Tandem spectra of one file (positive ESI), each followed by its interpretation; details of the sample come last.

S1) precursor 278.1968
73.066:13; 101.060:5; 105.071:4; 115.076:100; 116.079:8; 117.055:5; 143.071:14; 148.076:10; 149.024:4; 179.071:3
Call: Low-mass fragments fit 101.060 C5H9O2+, 73.066 C4H9O+. Formula candidates: C13H28NO5+ 0.38. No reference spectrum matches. tR 5.6 min.

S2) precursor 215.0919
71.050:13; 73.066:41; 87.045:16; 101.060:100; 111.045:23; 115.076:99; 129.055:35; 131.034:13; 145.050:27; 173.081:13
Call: Mass differences fit C2H2O to 173.081. Best ion formula, uncertain: C10H15O5+. tR 5.6 min.

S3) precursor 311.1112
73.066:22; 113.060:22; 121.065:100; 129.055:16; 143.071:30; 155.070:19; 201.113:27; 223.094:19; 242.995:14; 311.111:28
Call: Best ion formula, uncertain: C14H16N4NaO3+. tR 5.6 min.

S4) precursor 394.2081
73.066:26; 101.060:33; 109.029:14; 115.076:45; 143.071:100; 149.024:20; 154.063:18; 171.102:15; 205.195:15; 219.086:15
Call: Low-mass fragments fit 101.060 C5H9O2+, 73.066 C4H9O+. Formula candidates: C17H32NO9+ 0.37. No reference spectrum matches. tR 5.6 min.

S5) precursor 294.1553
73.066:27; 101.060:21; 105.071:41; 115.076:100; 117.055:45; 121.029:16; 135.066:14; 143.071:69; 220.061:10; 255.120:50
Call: Likely formula C12H20O7 ([M+NH4]+, ion C12H24NO7+). tR 5.6 min.

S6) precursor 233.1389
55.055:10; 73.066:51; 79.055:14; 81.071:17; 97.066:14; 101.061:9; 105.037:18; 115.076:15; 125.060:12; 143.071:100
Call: Best ion formula, uncertain: C11H21O5+. The call may need more than this one scan. tR 5.6 min.

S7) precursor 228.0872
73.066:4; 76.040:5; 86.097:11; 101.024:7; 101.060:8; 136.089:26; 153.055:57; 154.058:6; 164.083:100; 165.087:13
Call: Best ion formula, uncertain: C10H14NO5+. This ion alone may not settle the call. tR 5.6 min.

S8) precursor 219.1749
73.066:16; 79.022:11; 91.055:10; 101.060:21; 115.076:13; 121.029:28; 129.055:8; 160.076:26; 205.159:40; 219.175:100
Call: Best ion formula, uncertain: C15H23O+. A better scan would help confirm this. tR 5.6 min.

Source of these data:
Source: Fusarium fujikuroi
MS platform: Q Exactive
Material: culture extract
Treatment: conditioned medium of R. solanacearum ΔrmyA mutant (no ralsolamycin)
Medium: high-nitrogen ICI medium (60 mM NH4NO3)
Study: Fusarium
